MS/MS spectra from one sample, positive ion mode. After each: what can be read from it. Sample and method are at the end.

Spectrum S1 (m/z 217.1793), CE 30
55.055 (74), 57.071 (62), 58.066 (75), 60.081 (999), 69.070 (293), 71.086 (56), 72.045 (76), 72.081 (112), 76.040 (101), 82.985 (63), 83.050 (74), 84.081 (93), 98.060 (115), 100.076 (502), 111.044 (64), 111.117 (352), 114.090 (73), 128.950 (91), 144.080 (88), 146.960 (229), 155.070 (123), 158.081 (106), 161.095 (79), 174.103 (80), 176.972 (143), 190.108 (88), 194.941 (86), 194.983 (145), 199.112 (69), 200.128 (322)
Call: The ion is C12H25O3+. Another ion of the same compound would help confirm this. The spectrum may be mixed. Elutes at 5.2 min.

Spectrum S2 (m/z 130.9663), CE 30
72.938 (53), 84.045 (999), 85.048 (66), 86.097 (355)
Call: Formula: undetermined. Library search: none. The spectrum may be mixed. Elutes at 5.2 min.

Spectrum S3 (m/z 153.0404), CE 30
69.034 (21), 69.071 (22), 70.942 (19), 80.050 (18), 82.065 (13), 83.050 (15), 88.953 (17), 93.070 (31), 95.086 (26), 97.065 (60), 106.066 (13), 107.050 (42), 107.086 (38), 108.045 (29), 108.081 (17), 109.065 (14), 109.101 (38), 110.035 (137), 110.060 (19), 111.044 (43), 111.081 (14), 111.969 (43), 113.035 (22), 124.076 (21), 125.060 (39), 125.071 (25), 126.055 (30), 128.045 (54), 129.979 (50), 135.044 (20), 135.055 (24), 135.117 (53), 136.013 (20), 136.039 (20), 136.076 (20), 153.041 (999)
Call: Tentative composition C5H5N4O2+. Elutes at 5.2 min.

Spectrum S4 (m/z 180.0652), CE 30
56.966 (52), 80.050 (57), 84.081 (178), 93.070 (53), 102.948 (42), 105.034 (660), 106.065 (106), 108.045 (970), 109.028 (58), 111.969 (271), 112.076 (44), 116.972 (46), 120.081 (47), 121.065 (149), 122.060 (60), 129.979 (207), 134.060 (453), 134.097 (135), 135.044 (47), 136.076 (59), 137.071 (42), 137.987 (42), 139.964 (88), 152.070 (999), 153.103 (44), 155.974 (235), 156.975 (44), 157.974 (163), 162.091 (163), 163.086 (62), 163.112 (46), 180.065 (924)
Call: Ion C9H10NO3+, likely [M+H]+ of C9H9NO3; structure open. (p = 0.74). Elutes at 5.2 min.
Possible structures for C9H9NO3 [M+H]+ (probability): Hippuric acid, O=C(O)CNC(=O)c1ccccc1 (10%); CC1C(=O)OCc2ccc(C=O)n21 (10%); N-(3,4-dihydroxyphenyl)prop-2-enamide, C=CC(=O)Nc1ccc(O)c(O)c1 (4%); other (76%)
Peak formulas, by exact mass: 180.065 C9H10NO3+ precursor; 152.070 C8H10NO2+ (loss of CO); 136.076 C8H10NO+ (loss of CO2); 135.044 C8H7O2+ (loss of CH3NO); 134.060 C8H8NO+ (loss of CH2O2); 122.060 C7H8NO+ (loss of C2H2O2); 121.065 C8H9O+ (loss of CHNO2); 109.028 C6H5O2+ (loss of C3H5NO); 108.045 C6H6NO+ (loss of C3H4O2); 106.065 C7H8N+ (loss of C2H2O3); 105.034 C7H5O+ (loss of C2H5NO2); 93.070 C7H9+ (loss of C2HNO3); 80.050 C5H6N+

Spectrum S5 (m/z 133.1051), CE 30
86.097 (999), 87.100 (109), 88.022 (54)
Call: Tentatively Leucine, CC(C)CC(N)C(=O)O or a related isomer (C6H13NO2, [M+H]+). Likely class: Carboxylic acids and derivatives. The selected precursor is its M+1 isotope peak. (p = 0.51) The spectrum may be mixed. Elutes at 5.2 min.

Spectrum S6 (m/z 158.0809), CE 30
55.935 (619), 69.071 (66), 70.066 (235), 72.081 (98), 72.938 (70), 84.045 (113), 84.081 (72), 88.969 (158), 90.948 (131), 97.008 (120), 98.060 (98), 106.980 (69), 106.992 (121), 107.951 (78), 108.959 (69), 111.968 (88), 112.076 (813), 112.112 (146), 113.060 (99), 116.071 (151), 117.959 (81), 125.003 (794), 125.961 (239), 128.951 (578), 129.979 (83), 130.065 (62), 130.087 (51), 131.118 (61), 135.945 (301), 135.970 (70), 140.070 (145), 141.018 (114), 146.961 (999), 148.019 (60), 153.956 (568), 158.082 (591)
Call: The ion is C7H12NO3+. Some main peaks are unassigned, so the spectrum may be mixed. The spectrum may be mixed. Elutes at 5.2 min.

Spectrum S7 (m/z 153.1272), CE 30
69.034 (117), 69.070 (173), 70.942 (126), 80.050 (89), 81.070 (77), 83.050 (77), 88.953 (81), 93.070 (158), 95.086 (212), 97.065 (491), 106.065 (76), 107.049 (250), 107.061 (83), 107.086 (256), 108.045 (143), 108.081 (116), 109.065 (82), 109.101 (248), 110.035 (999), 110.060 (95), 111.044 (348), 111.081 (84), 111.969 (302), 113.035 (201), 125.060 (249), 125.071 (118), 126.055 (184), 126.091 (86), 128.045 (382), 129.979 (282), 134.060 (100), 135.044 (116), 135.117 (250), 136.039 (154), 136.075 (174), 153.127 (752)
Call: The ion is C10H17O+. The spectrum may be mixed. Elutes at 5.2 min.

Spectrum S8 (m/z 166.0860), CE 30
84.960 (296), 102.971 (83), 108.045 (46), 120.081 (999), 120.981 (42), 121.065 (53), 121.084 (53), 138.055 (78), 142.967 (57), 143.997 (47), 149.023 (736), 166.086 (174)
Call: [M+H]+ of C9H11NO2, probably Phenylalanine, NC(Cc1ccccc1)C(=O)O. Elutes at 5.2 min.

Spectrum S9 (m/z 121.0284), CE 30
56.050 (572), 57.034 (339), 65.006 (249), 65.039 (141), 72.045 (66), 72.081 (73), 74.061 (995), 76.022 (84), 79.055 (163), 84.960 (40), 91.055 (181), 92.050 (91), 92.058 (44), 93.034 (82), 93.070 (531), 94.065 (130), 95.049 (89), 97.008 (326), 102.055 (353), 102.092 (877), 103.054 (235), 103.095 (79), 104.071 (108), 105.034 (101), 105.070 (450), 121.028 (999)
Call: Tentative composition C7H5O2+. The call may need more than this one scan. Elutes at 5.2 min.

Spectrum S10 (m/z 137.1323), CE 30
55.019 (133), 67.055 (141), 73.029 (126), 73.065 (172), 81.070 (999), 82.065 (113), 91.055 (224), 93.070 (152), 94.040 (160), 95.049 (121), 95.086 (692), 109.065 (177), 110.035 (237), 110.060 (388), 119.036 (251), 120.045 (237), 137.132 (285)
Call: The ion is C10H17+. The spectrum may be mixed. Elutes at 5.2 min.

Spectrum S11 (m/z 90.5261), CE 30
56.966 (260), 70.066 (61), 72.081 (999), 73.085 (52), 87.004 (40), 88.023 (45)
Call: Formula: undetermined. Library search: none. The spectrum may be mixed. Elutes at 5.2 min.

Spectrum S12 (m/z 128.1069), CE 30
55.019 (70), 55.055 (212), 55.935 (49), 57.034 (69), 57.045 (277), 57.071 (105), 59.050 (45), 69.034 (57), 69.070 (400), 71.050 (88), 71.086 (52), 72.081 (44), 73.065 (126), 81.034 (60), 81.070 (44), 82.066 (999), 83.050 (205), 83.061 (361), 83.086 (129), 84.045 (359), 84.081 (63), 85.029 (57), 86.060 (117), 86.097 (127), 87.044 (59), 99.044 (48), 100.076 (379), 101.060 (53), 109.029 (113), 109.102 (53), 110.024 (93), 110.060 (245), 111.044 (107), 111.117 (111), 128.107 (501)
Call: Ion C7H14NO+, likely [M+H]+ of C7H13NO; structure open. (p = 0.76) The spectrum may be mixed. Elutes at 5.2 min.
Peak formulas, by exact mass: 128.107 C7H14NO+ precursor; 100.076 C5H10NO+ (loss of C2H4); 86.097 C5H12N+ (loss of C2H2O); 86.060 C4H8NO+ (loss of C3H6); 84.081 C5H10N+ (loss of C2H4O); 84.045 C4H6NO+ (loss of C3H8); 83.086 C6H11+ (loss of CH3NO); 83.050 C5H7O+ (loss of C2H7N); 82.066 C5H8N+ (loss of C2H6O); 81.070 C6H9+ (loss of CH5NO); 73.065 C4H9O+ (loss of C3H5N); 72.081 C4H10N+ (loss of C3H4O); 71.086 C5H11+ (loss of C2H3NO); 71.050 C4H7O+ (loss of C3H7N); 69.070 C5H9+ (loss of C2H5NO); 69.034 C4H5O+ (loss of C3H9N); 57.071 C4H9+ (loss of C3H5NO); 57.034 C3H5O+ (loss of C4H9N); 55.055 C4H7+ (loss of C3H7NO); 55.019 C3H3O+ (loss of C4H11N)

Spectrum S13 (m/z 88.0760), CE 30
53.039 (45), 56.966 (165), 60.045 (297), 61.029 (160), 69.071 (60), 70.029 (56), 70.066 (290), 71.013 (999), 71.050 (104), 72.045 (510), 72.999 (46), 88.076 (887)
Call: Losses from the precursor: NH3 to 71.050, H2O to 70.066, C2H4 to 60.045. Low-mass fragments fit 72.045 C3H6NO+, 71.050 C4H7O+, 70.066 C4H8N+. Formula: undetermined. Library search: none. Elutes at 5.2 min.

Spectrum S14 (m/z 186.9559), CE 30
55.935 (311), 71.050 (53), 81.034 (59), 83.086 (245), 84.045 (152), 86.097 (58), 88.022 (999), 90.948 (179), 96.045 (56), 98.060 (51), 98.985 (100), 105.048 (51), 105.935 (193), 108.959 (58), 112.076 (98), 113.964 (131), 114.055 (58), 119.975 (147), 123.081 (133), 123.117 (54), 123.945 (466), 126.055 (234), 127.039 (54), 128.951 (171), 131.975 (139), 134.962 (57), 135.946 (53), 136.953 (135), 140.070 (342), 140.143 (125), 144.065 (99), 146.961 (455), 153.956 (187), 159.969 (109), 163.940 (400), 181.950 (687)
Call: Reads as iron adduct ion (FeC4H5NO4+). (p = 0.93) The spectrum may be mixed. Elutes at 5.2 min.

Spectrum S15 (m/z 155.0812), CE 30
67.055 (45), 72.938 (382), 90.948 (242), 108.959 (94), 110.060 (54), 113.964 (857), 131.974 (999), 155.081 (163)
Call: Tentative composition C7H11N2O2+. Another ion of the same compound would help confirm this. Some main peaks are unassigned, so the spectrum may be mixed. The spectrum may be mixed. Elutes at 5.2 min.

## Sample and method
Species: Mus musculus
Acquired on: Thermo Q Exactive Orbitrap
Time: day 21 after surgery
Treatment: unilateral ischemia-reperfusion (UIR)
Strain: C57BL/6
Material: kidney
Method: positive mode
Data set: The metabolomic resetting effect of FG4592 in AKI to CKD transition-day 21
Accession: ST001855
